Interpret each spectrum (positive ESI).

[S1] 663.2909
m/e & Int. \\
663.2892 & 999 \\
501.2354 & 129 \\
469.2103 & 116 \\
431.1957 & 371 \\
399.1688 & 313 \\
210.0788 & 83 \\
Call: Ranked ion formulas (unconfirmed): C36H43N2O10+ (score 0.17, explains 100%). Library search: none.

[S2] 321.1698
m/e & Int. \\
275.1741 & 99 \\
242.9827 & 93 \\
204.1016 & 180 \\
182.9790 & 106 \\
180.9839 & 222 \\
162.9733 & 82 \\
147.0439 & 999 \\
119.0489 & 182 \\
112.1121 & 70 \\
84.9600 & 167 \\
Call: Fragments with one fitting formula: 112.1121 C7H14N+. Ranked ion formulas (unconfirmed): C18H25O5+ (score 0.21, explains 29%). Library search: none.

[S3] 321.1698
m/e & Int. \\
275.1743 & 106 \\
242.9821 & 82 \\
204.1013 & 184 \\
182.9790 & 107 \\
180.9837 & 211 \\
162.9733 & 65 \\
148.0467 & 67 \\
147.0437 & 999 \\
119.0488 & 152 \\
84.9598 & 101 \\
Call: Fragments with one fitting formula: 119.0488 C8H7O+. Ranked ion formulas (unconfirmed): C18H25O5+ (score 0.23, explains 28%). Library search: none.

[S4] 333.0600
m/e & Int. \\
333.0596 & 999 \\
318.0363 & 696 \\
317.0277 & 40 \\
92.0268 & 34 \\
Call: Ion formula probably C16H13O8+.
Candidates for C16H12O8 [M+H]+, with the chance of each: 13% Annulatin, COc1c(-c2cc(O)c(O)c(O)c2)oc2cc(O)cc(O)c2c1=O; 87% none of these
Peak formulas, by exact mass: m/z 318.0363 C15H10O8+•; m/z 333.0596 C16H13O8+ precursor

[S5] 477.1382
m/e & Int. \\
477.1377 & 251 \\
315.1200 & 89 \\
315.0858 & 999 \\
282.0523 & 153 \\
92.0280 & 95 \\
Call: Ion formula probably C23H25O11+.
Peak formulas, by exact mass: m/z 282.0523 C16H10O5+•; m/z 315.0858 C17H15O6+; m/z 477.1377 C23H25O11+ precursor

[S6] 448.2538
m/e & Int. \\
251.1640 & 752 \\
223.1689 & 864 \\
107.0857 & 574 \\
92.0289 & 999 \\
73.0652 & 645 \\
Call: Likely formula C21H34O9 ([M+NH4]+, ion C21H38NO9+). This scan alone may not settle the call.
Peak formulas, by exact mass: m/z 73.0652 C4H9O+; m/z 107.0857 C8H11+; m/z 223.1689 C14H23O2+; m/z 251.1640 C15H23O3+

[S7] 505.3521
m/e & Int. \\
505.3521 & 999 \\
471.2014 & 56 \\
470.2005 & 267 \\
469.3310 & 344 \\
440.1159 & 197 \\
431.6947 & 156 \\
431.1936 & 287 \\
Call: Ion formula probably C30H49O6+.

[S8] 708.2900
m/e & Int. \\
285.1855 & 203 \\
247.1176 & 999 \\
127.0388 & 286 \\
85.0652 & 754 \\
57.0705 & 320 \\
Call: Ion formula probably C31H50NO15S+.
Candidates for C31H46O15S [M+NH4]+, with the chance of each: 13% C=C1C2CCC3C4(C)CC(OC5OC(CO)C(O)C(OS(=O)(=O)O)C5OC(=O)CC(C)C)CC(C(=O)O)(C(=O)O)C4CCC3(C2)C1O; 87% none of these
Peak formulas, by exact mass: m/z 57.0705 C4H9+; m/z 85.0652 C5H9O+; m/z 127.0388 C6H7O3+; m/z 247.1176 C11H19O6+; m/z 285.1855 C19H25O2+

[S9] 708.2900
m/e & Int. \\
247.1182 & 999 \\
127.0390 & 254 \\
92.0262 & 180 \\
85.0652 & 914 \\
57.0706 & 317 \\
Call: Ion formula probably C31H50NO15S+.
Candidates for C31H46O15S [M+NH4]+, with the chance of each: 13% C=C1C2CCC3C4(C)CC(OC5OC(CO)C(O)C(OS(=O)(=O)O)C5OC(=O)CC(C)C)CC(C(=O)O)(C(=O)O)C4CCC3(C2)C1O; 87% none of these
Peak formulas, by exact mass: m/z 57.0706 C4H9+; m/z 85.0652 C5H9O+; m/z 92.0262 C6H4O+•; m/z 127.0390 C6H7O3+; m/z 247.1182 C11H19O6+

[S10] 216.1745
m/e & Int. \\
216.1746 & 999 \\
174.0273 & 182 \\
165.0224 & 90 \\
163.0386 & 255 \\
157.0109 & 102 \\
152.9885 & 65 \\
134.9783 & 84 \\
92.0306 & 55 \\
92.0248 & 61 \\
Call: Ion formula probably C15H22N+.

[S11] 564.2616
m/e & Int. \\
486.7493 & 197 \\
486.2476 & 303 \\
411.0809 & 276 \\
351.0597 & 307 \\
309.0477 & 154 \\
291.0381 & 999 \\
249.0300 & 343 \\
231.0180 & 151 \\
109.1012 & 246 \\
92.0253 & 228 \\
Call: Fragments with one fitting formula: 109.1012 C8H13+. Formula: undetermined. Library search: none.

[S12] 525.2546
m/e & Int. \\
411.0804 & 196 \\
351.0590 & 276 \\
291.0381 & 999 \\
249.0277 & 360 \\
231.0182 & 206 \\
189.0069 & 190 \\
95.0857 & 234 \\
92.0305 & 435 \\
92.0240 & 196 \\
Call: Fragments with one fitting formula: 95.0857 C7H11+, 92.0240 C4H2N3+. Formula: undetermined. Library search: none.

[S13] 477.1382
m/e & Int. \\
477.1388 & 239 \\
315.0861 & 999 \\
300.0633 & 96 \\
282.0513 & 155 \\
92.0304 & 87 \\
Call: Ion formula probably C23H25O11+.
Peak formulas, by exact mass: m/z 315.0861 C17H15O6+; m/z 477.1388 C23H25O11+ precursor

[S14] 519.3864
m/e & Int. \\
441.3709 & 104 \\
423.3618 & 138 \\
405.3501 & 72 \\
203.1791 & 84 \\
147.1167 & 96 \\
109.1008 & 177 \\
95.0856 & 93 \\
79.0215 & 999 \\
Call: Ranked ion formulas (unconfirmed): C32H55O3S+ (score 0.51, explains 82%). If right, neutral C32H54O3S, [M+H]+. If C32H55O3S+: fragment formulas: 423.3618 C30H47O+, 203.1791 C15H23+, 147.1167 C11H15+, 109.1008 C8H13+, 95.0856 C7H11+, 79.0215 C2H7OS+. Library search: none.

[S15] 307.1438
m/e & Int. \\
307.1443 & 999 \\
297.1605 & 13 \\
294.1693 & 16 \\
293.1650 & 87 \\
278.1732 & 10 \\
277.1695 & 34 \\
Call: Ion formula probably C19H19N2O2+.

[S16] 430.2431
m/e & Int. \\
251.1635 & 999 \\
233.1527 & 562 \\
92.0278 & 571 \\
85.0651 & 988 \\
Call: Likely formula C21H32O8 ([M+NH4]+, ion C21H36NO8+). This scan alone may not settle the call.
Peak formulas, by exact mass: m/z 85.0651 C5H9O+; m/z 233.1527 C15H21O2+; m/z 251.1635 C15H23O3+

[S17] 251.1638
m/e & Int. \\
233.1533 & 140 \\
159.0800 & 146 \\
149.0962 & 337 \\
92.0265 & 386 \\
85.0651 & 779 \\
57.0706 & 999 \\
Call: Likely formula C15H22O3 ([M+H]+, ion C15H23O3+).
Peak formulas, by exact mass: m/z 57.0706 C4H9+; m/z 85.0651 C5H9O+; m/z 92.0265 C6H4O+•; m/z 149.0962 C10H13O+; m/z 233.1533 C15H21O2+ loss of H2O

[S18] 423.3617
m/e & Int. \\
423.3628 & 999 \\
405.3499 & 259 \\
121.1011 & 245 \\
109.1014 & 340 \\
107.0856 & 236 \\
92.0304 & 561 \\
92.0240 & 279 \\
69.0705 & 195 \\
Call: Ion formula C30H47O+; adduct and structure open. This ion alone may not settle the call.

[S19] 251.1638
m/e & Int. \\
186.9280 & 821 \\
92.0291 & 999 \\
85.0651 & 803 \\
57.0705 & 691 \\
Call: Likely formula C15H22O3 ([M+H]+, ion C15H23O3+). Some main peaks are unassigned, so the spectrum may be mixed.

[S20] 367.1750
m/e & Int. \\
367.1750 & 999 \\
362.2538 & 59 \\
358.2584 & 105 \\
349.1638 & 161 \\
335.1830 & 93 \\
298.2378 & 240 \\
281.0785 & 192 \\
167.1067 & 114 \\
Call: Ion formula probably C19H27O7+. This scan alone may not settle the call.

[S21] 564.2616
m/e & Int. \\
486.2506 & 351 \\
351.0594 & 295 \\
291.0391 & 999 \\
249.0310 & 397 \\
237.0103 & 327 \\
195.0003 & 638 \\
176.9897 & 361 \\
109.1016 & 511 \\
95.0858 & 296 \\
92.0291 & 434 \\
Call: Fragments with one fitting formula: 109.1016 C8H13+, 95.0858 C7H11+. Formula: undetermined. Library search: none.

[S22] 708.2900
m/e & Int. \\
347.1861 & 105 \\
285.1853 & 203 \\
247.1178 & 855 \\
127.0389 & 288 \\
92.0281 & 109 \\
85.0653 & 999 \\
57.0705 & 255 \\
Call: Tentatively C=C1C2CCC3C4(C)CC(OC5OC(CO)C(O)C(OS(=O)(=O)O)C5OC(=O)CC(C)C)CC(C(=O)O)(C(=O)O)C4CCC3(C2)C1O or a related isomer (C31H46O15S, [M+NH4]+).
Candidates for C31H46O15S [M+NH4]+, with the chance of each: 12% C=C1C2CCC3C4(C)CC(OC5OC(CO)C(O)C(OS(=O)(=O)O)C5OC(=O)CC(C)C)CC(C(=O)O)(C(=O)O)C4CCC3(C2)C1O; 88% none of these
Peak formulas, by exact mass: m/z 57.0705 C4H9+; m/z 85.0653 C5H9O+; m/z 127.0389 C6H7O3+; m/z 247.1178 C11H19O6+; m/z 285.1853 C19H25O2+; m/z 347.1861 C20H27O5+

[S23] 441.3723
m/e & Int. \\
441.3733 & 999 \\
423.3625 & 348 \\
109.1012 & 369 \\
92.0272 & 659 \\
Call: Ion formula probably C30H49O2+.
Candidates, with the chance of each: 8% ocotillone, CC(C)(O)C1CCC(C)(C2CCC3(C)C2CCC2C4(C)CCC(=O)C(C)(C)C4CCC23C)O1 as [M+H-H2O]+; 4% CC(C)C(=O)CCC(C)C1CCC2(C)C3=C(CCC12C)C1(C)CCC(=O)C(C)(C)C1CC3 as [M+H]+; 88% none of these
Peak formulas, by exact mass: m/z 109.1012 C8H13+; m/z 423.3625 C30H47O+ loss of H2O; m/z 441.3733 C30H49O2+ precursor

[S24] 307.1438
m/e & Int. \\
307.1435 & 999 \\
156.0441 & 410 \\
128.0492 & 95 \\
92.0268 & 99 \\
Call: Likely formula C19H18N2O2 ([M+H]+, ion C19H19N2O2+).
Peak formulas, by exact mass: m/z 128.0492 C9H6N+; m/z 156.0441 C10H6NO+; m/z 307.1435 C19H19N2O2+ precursor

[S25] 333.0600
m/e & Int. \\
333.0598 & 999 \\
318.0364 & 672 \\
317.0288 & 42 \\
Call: Ion formula probably C16H13O8+.
Candidates for C16H12O8 [M+H]+, with the chance of each: 13% Annulatin, COc1c(-c2cc(O)c(O)c(O)c2)oc2cc(O)cc(O)c2c1=O; 5% COc1c(-c2ccc(O)c(O)c2)oc2cc(OO)cc(O)c2c1=O; 3% Gossypetin 3-methyl ether, COc1c(-c2ccc(O)c(O)c2)oc2c(O)c(O)cc(O)c2c1=O; 79% none of these
Peak formulas, by exact mass: m/z 317.0288 C15H9O8+ loss of CH4; m/z 318.0364 C15H10O8+•; m/z 333.0598 C16H13O8+ precursor

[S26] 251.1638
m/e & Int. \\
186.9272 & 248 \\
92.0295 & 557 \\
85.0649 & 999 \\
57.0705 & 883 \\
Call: Likely formula C15H22O3 ([M+H]+, ion C15H23O3+).
Peak formulas, by exact mass: m/z 57.0705 C4H9+; m/z 85.0649 C5H9O+

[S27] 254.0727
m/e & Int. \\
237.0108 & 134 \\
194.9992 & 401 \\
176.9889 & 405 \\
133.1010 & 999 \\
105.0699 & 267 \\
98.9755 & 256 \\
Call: Precursor loses C3H9N to 194.9992. Formula: undetermined. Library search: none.

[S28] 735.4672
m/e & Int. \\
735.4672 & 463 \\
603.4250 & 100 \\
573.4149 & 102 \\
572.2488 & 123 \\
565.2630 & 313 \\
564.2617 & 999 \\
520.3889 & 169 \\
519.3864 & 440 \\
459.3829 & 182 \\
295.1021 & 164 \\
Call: Ion formula C41H67O11+; adduct and structure open. This scan alone may not settle the call.

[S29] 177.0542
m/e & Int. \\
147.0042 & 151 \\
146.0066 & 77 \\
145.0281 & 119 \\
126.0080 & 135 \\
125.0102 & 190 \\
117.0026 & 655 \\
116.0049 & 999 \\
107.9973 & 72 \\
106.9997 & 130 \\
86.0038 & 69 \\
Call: Ion formula C10H9O3+; adduct and structure open. Possibly formed in the source. Some main peaks are unassigned, so the spectrum may be mixed.

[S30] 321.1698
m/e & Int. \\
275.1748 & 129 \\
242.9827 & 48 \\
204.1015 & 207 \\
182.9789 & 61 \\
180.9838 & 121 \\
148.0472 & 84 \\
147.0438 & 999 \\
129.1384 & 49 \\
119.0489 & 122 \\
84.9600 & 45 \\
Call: Ranked ion formulas (unconfirmed): C18H25O5+ (score 0.17, explains 30%). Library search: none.

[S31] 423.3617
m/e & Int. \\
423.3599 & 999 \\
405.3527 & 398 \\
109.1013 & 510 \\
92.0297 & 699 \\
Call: Ion formula C30H47O+; adduct and structure open. This ion alone may not settle the call.
Peak formulas, by exact mass: m/z 109.1013 C8H13+; m/z 405.3527 C30H45+ loss of H2O; m/z 423.3599 C30H47O+ precursor

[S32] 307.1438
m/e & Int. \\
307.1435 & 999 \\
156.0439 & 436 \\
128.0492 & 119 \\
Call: Likely formula C19H18N2O2 ([M+H]+, ion C19H19N2O2+). This scan alone may not settle the call.
Peak formulas, by exact mass: m/z 128.0492 C9H6N+; m/z 156.0439 C10H6NO+; m/z 307.1435 C19H19N2O2+ precursor

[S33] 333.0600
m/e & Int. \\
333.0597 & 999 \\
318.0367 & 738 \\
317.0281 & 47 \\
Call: Ion formula probably C16H13O8+.
Candidates for C16H12O8 [M+H]+, with the chance of each: 13% Annulatin, COc1c(-c2cc(O)c(O)c(O)c2)oc2cc(O)cc(O)c2c1=O; 5% COc1c(-c2ccc(O)c(O)c2)oc2cc(OO)cc(O)c2c1=O; 3% Gossypetin 3-methyl ether, COc1c(-c2ccc(O)c(O)c2)oc2c(O)c(O)cc(O)c2c1=O; 79% none of these
Peak formulas, by exact mass: m/z 318.0367 C15H10O8+•; m/z 333.0597 C16H13O8+ precursor

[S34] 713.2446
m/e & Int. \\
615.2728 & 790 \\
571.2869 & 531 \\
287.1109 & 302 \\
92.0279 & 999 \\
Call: Ion formula C31H46NaO15S+; adduct and structure open. This ion alone may not settle the call.
